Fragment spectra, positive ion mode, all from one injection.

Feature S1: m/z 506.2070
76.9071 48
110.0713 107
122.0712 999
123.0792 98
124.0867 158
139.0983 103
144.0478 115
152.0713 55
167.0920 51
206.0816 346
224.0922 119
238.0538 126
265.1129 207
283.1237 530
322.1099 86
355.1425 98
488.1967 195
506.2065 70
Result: Precursor loses H2O to 488.1967. Small ions: 124.0867 C6H10N3+, 122.0712 C6H8N3+, 110.0713 C5H8N3+. Candidate ion formulas, none certain: C23H32N5O6S+ 0.13. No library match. Observed at 72 s.

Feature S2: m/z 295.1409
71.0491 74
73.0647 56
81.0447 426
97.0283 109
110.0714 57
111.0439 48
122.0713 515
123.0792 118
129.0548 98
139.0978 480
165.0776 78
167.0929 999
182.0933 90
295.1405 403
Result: Small ions: 139.0978 C6H11N4+, 129.0548 C6H9O3+, 122.0713 C6H8N3+, 110.0714 C5H8N3+, 97.0283 C5H5O2+, 81.0447 C4H5N2+, 73.0647 C4H9O+, 71.0491 C4H7O+. Candidate ion formulas, none certain: C13H19N4O4+ 0.44. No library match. Observed at 68 s.

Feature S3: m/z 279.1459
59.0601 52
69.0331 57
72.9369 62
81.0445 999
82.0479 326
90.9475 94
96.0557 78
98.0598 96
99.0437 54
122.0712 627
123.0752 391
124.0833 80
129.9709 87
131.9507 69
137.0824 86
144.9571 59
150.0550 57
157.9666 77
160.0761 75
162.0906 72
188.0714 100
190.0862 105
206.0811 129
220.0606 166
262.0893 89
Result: Ion formula probably C13H19N4O3+. Observed at 72 s.
Peak assignments: m/z 206.0811 C11H12NO3+ (loss of C2H7N3) | m/z 190.0862 C11H12NO2+ (loss of C2H7N3O) | m/z 188.0714 C11H10NO2+ (loss of C2H9N3O) | m/z 162.0906 C10H12NO+ (loss of C3H7N3O2) | m/z 160.0761 C10H10NO+ (loss of C3H9N3O2) | m/z 150.0550 C8H8NO2+ (loss of C5H11N3O) | m/z 137.0824 C6H9N4+ (loss of C7H10O3) | m/z 122.0712 C6H8N3+ (loss of C7H11NO3) | m/z 99.0437 C5H7O2+ (loss of C8H12N4O) | m/z 98.0598 C5H8NO+ (loss of C8H11N3O2) | m/z 96.0557 C4H6N3+ (loss of C9H13NO3) | m/z 81.0445 C4H5N2+ (loss of C9H14N2O3) | m/z 69.0331 C4H5O+ | m/z 59.0601 C2H7N2+

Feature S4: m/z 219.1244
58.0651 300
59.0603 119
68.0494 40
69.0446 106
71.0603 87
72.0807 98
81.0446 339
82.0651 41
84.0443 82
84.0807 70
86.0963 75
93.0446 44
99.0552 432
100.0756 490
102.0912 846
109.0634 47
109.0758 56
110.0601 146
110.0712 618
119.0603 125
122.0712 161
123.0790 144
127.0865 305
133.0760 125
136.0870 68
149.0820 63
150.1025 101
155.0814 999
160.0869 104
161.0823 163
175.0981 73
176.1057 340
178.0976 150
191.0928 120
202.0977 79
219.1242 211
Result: Ion formula probably C11H15N4O+. Observed at 65 s.
Peak assignments: m/z 219.1242 C11H15N4O+ precursor | m/z 202.0977 C11H12N3O+ (loss of NH3) | m/z 191.0928 C9H11N4O+ (loss of C2H4) | m/z 178.0976 C9H12N3O+ (loss of C2H3N) | m/z 176.1057 C9H12N4+• | m/z 175.0981 C9H11N4+ (loss of C2H4O) | m/z 161.0823 C8H9N4+ (loss of C3H6O) | m/z 160.0869 C9H10N3+ (loss of C2H5NO) | m/z 150.1025 C8H12N3+ (loss of C3H3NO) | m/z 149.0820 C7H9N4+ (loss of C4H6O) | m/z 136.0870 C7H10N3+ (loss of C4H5NO) | m/z 133.0760 C8H9N2+ (loss of C3H6N2O) | m/z 127.0865 C6H11N2O+ (loss of C5H4N2) | m/z 123.0790 C6H9N3+• | m/z 122.0712 C6H8N3+ (loss of C5H7NO) | m/z 119.0603 C7H7N2+ (loss of C4H8N2O) | m/z 110.0712 C5H8N3+ (loss of C6H7NO) | m/z 110.0601 C6H8NO+ (loss of C5H7N3) | m/z 109.0758 C6H9N2+ (loss of C5H6N2O) | m/z 102.0912 C5H12NO+ (loss of C6H3N3) | m/z 100.0756 C5H10NO+ (loss of C6H5N3) | m/z 99.0552 C4H7N2O+ (loss of C7H8N2) | m/z 93.0446 C5H5N2+ (loss of C6H10N2O) | m/z 86.0963 C5H12N+ (loss of C6H3N3O) | m/z 84.0807 C5H10N+ (loss of C6H5N3O) | m/z 84.0443 C4H6NO+ (loss of C7H9N3) | m/z 82.0651 C5H8N+ (loss of C6H7N3O) | m/z 81.0446 C4H5N2+ (loss of C7H10N2O) | m/z 72.0807 C4H10N+ (loss of C7H5N3O) | m/z 71.0603 C3H7N2+ (loss of C8H8N2O) | m/z 69.0446 C3H5N2+ (loss of C8H10N2O) | m/z 68.0494 C4H6N+ (loss of C7H9N3O) | m/z 59.0603 C2H7N2+ (loss of C9H8N2O) | m/z 58.0651 C3H8N+ (loss of C8H7N3O)

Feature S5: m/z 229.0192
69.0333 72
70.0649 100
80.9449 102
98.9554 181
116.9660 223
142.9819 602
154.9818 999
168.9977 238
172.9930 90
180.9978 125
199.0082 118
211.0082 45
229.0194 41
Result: Precursor loses CH2O to 199.0082, C2H4O2 to 168.9977. Formula: undetermined. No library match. Observed at 68 s.

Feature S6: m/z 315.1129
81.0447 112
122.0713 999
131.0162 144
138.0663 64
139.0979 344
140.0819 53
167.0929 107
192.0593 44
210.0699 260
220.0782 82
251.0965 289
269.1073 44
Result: Ion formula probably C12H19N4O4S+. Observed at 67 s.
Peak assignments: m/z 269.1073 C11H17N4O2S+ (loss of CH2O2) | m/z 251.0965 C11H15N4OS+ (loss of CH2O2 + H2O) | m/z 210.0699 C9H12N3OS+ (loss of C3H7NO3) | m/z 192.0593 C9H10N3S+ (loss of C3H9NO4) | m/z 167.0929 C7H11N4O+ (loss of C5H8O3S) | m/z 140.0819 C6H10N3O+ (loss of C6H9NO3S) | m/z 139.0979 C6H11N4+ (loss of C6H8O4S) | m/z 138.0663 C6H8N3O+ (loss of C6H11NO3S) | m/z 131.0162 C5H7O2S+ (loss of C7H12N4O2) | m/z 122.0713 C6H8N3+ (loss of C6H11NO4S) | m/z 81.0447 C4H5N2+
Candidates for C12H18N4O4S [M+H]+, with the chance of each: CC(=C(CCO)S(=O)O)N(C=O)Cc1cnc(C)nc1N: 0.12 | other: 0.88

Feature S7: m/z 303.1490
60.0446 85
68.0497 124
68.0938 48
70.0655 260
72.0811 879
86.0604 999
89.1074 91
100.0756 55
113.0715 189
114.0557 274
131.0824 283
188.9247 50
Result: Ion formula probably C12H23N4O3S+. Observed at 62 s.
Peak assignments: m/z 131.0824 C5H11N2O2+ (loss of C7H12N2OS) | m/z 114.0557 C5H8NO2+ (loss of C7H15N3OS) | m/z 113.0715 C5H9N2O+ (loss of C7H14N2O2S) | m/z 100.0756 C5H10NO+ | m/z 89.1074 C4H13N2+ | m/z 86.0604 C4H8NO+ | m/z 72.0811 C4H10N+ | m/z 70.0655 C4H8N+ | m/z 68.0497 C4H6N+ | m/z 60.0446 C2H6NO+

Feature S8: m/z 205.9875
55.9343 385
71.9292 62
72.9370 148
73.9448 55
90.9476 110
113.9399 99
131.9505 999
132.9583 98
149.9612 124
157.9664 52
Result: Reads as inorganic or metal-containing ion. Observed at 73 s.

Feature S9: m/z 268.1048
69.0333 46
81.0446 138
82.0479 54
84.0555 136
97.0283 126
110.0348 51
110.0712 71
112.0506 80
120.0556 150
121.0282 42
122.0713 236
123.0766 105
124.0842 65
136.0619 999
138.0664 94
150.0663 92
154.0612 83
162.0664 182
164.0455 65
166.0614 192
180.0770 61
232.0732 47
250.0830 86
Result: Tentatively Adenosine, Nc1ncnc2c1ncn2C1OC(CO)C(O)C1O (C10H13N5O4, [M+H]+). Observed at 67 s.
Peak assignments: m/z 180.0770 C8H10N3O2+ (loss of C2H4N2O2) | m/z 166.0614 C7H8N3O2+ (loss of C3H6N2O2) | m/z 164.0455 C7H6N3O2+ (loss of C3H8N2O2) | m/z 162.0664 C8H8N3O+ (loss of C2H6N2O3) | m/z 154.0612 C6H8N3O2+ (loss of C4H6N2O2) | m/z 150.0663 C7H8N3O+ (loss of C3H6N2O3) | m/z 136.0619 C5H6N5+ (loss of C5H8O4) | m/z 122.0713 C6H8N3+ (loss of C4H6N2O4) | m/z 121.0282 C7H5O2+ (loss of C3H9N5O2) | m/z 120.0556 C6H6N3+ (loss of C4H8N2O4) | m/z 112.0506 C4H6N3O+ (loss of C6H8N2O3) | m/z 110.0712 C5H8N3+ (loss of C5H6N2O4) | m/z 110.0348 C4H4N3O+ (loss of C6H10N2O3) | m/z 97.0283 C5H5O2+ (loss of C5H9N5O2) | m/z 84.0555 C3H6N3+ (loss of C7H8N2O4) | m/z 81.0446 C4H5N2+ (loss of C6H9N3O4) | m/z 69.0333 C4H5O+ (loss of C6H9N5O3)
Candidates for C10H13N5O4 [M+H]+, with the chance of each: Adenosine, Nc1ncnc2c1ncn2C1OC(CO)C(O)C1O: 0.60 | 2-(hydroxymethyl)-5-(2-imino-1H-purin-9-yl)oxolane-3,4-diol, N=c1nc2c(c[nH]1)ncn2C1OC(CO)C(O)C1O: 0.03 | other: 0.37

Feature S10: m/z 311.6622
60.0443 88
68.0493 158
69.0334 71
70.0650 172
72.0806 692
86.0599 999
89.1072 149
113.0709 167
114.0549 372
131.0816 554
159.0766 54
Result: Small ions: 89.1072 C4H13N2+, 86.0599 C4H8NO+, 72.0806 C4H10N+, 70.0650 C4H8N+, 69.0334 C4H5O+, 68.0493 C4H6N+, 60.0443 C2H6NO+. Formula: undetermined. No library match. Observed at 62 s.

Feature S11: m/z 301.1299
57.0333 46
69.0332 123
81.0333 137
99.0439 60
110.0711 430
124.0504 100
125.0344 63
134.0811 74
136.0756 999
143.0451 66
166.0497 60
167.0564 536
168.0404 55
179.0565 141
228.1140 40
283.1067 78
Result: Likely formula C15H16N4O3 ([M+H]+, ion C15H17N4O3+). A better scan would help confirm this. Observed at 75 s.
Peak assignments: m/z 228.1140 C13H14N3O+ (loss of C2H3NO2) | m/z 179.0565 C7H7N4O2+ (loss of C8H10O) | m/z 168.0404 C6H6N3O3+ (loss of C9H11N) | m/z 167.0564 C6H7N4O2+ (loss of C9H10O) | m/z 166.0497 C8H8NO3+ (loss of C7H9N3) | m/z 143.0451 C5H7N2O3+ (loss of C10H10N2) | m/z 136.0756 C8H10NO+ (loss of C7H7N3O2) | m/z 134.0811 C5H12NO3+ (loss of C10H5N3) | m/z 125.0344 C5H5N2O2+ (loss of C10H12N2O) | m/z 124.0504 C5H6N3O+ (loss of C10H11NO2) | m/z 110.0711 C5H8N3+ (loss of C10H9NO3) | m/z 99.0439 C5H7O2+ | m/z 81.0333 C5H5O+ | m/z 69.0332 C4H5O+ | m/z 57.0333 C3H5O+
Candidates, with the chance of each: O=C1NC(Cc2cnc[nH]2)C(=O)NC1Cc1ccc(O)cc1 as [M+H]+ (in silico): 0.17 | YH dipeptide, NC(Cc1ccc(O)cc1)C(=O)NC(Cc1cnc[nH]1)C(=O)O as [M+H-H2O]+: 0.05 | other: 0.78

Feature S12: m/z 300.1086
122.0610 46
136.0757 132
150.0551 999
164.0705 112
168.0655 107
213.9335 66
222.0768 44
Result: Ion formula probably C13H18NO7+. Observed at 67 s.
Peak assignments: m/z 222.0768 C11H12NO4+ (loss of C2H6O3) | m/z 168.0655 C8H10NO3+ (loss of C5H8O4) | m/z 164.0705 C9H10NO2+ (loss of C4H8O5) | m/z 150.0551 C8H8NO2+ (loss of C5H10O5) | m/z 136.0757 C8H10NO+ (loss of C5H8O6) | m/z 122.0610 C7H8NO+ (loss of C6H10O6)

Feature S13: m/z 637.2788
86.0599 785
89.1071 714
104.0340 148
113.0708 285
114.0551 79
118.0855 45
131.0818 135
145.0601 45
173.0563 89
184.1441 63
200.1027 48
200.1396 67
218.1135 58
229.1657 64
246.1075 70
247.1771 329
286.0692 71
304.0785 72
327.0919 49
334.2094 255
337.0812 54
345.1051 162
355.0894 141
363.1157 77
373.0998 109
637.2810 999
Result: Tentatively Malleobactin A, NCCCCNC(=O)C(CCCN(O)C=O)NC(=O)C(CO)NC(=O)C(NC(=O)C(CCC[N+](=O)[O-])NC=O)C(O)C(=O)O or a related isomer (C23H40N8O13, [M+H]+). Observed at 74 s.
Peak assignments: m/z 637.2810 C23H41N8O13+ precursor | m/z 373.0998 C13H17N4O9+ | m/z 355.0894 C13H15N4O8+ | m/z 337.0812 C18H13N2O5+ | m/z 334.2094 C13H28N5O5+ | m/z 286.0692 C11H8N7O3+ | m/z 247.1771 C10H23N4O3+ | m/z 246.1075 C9H16N3O5+ | m/z 229.1657 C10H21N4O2+ | m/z 218.1135 C8H16N3O4+ | m/z 200.1396 C9H18N3O2+ | m/z 200.1027 C8H14N3O3+ | m/z 184.1441 C9H18N3O+ | m/z 145.0601 C5H9N2O3+ | m/z 131.0818 C5H11N2O2+ | m/z 118.0855 C5H12NO2+ | m/z 114.0551 C5H8NO2+ | m/z 113.0708 C5H9N2O+ | m/z 104.0340 C3H6NO3+ | m/z 89.1071 C4H13N2+ | m/z 86.0599 C4H8NO+
Candidates for C23H40N8O13 [M+H]+, with the chance of each: Malleobactin A, NCCCCNC(=O)C(CCCN(O)C=O)NC(=O)C(CO)NC(=O)C(NC(=O)C(CCC[N+](=O)[O-])NC=O)C(O)C(=O)O: 0.37 | other: 0.63

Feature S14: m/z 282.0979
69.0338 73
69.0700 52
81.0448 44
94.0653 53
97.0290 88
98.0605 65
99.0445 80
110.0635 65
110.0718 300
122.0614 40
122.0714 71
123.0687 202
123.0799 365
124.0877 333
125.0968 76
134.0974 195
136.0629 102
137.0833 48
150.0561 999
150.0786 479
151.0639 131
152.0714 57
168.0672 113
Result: Ion formula probably C13H16NO6+. This ion alone may not settle the call. Observed at 66 s.

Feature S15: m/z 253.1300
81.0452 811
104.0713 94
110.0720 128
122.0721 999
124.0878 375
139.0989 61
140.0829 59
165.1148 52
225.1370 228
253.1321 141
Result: Ion formula probably C11H17N4O3+. Observed at 68 s.
Peak assignments: m/z 253.1321 C11H17N4O3+ precursor | m/z 122.0721 C6H8N3+ (loss of C5H9NO3) | m/z 110.0720 C5H8N3+ (loss of C6H9NO3) | m/z 104.0713 C4H10NO2+ (loss of C7H7N3O) | m/z 81.0452 C4H5N2+ (loss of C7H12N2O3)

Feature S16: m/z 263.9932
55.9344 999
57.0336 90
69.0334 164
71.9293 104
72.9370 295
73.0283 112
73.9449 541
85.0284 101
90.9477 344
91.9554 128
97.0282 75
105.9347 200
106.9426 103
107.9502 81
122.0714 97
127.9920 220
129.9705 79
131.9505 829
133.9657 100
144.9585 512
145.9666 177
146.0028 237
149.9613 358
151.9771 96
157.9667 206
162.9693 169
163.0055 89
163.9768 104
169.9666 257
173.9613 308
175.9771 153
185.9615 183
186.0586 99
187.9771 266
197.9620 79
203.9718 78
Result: Reads as inorganic or metal-containing ion. Observed at 70 s.

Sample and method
Sample origin: Burkholderia
MS platform: Orbitrap ID-X
Preparation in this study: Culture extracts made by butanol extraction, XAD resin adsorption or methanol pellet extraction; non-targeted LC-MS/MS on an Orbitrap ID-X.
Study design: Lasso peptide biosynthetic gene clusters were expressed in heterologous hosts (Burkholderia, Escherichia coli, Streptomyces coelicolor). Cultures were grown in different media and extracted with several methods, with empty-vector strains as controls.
Extract: butanol
Method: Orbitrap ID-X LC-MS/MS
Medium: M9
Dataset: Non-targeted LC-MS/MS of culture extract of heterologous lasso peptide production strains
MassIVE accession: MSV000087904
